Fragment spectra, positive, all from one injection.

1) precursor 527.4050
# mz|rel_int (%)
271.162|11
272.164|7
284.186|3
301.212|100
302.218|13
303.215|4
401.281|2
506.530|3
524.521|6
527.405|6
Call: Ranked ion formulas (unconfirmed): C29H55N2O6+ 0.17. Observed at 11.1 min.

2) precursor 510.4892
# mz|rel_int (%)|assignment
254.248|100|C16H32NO+
254.303|3|
255.249|14|
268.260|4|
272.261|14|
273.268|5|
282.279|11|C18H36NO+
283.273|3|
408.038|3|
457.047|3|
Call: Best ion formula, uncertain: C32H64NO3+. A better scan would help confirm this. Observed at 11.2 min.

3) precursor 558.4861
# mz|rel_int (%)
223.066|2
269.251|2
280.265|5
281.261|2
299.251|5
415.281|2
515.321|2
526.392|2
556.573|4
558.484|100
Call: Ion formula C34H65NNaO3+; adduct and structure open. Another ion of the same compound would help confirm this. Observed at 11.3 min.

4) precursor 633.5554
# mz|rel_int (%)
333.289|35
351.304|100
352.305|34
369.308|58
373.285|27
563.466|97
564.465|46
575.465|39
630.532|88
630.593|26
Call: Best ion formula, uncertain: C39H73N2O4+. Some main peaks are unassigned, so the spectrum may be mixed. Observed at 11.3 min.

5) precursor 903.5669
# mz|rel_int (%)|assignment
565.254|23|C34H35N3O5+•
566.235|8|
581.282|33|
623.287|23|C36H39N4O6+
624.259|19|C35H36N4O7+•
625.275|66|C36H39N3O7+•
626.267|15|
900.570|10|
900.652|11|
903.563|100|precursor
Call: Best ion formula, uncertain: C55H75N4O7+. A better scan would help confirm this. Observed at 11.3 min.

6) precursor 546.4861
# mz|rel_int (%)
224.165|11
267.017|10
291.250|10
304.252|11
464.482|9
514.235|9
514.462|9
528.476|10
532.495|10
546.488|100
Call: Best ion formula, uncertain: C33H65NNaO3+. Another ion of the same compound would help confirm this. Observed at 11.4 min.

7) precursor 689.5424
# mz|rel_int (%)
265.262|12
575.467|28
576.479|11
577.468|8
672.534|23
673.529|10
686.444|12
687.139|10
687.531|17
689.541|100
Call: Best ion formula, uncertain: C39H74N2NaO6+. Another ion of the same compound would help confirm this. Observed at 11.7 min.

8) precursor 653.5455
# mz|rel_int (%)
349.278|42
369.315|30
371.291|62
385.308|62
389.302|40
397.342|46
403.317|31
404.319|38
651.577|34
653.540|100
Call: Not annotated. Observed at 11.8 min.

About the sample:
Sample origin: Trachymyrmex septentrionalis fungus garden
Instrument: maXis
Sample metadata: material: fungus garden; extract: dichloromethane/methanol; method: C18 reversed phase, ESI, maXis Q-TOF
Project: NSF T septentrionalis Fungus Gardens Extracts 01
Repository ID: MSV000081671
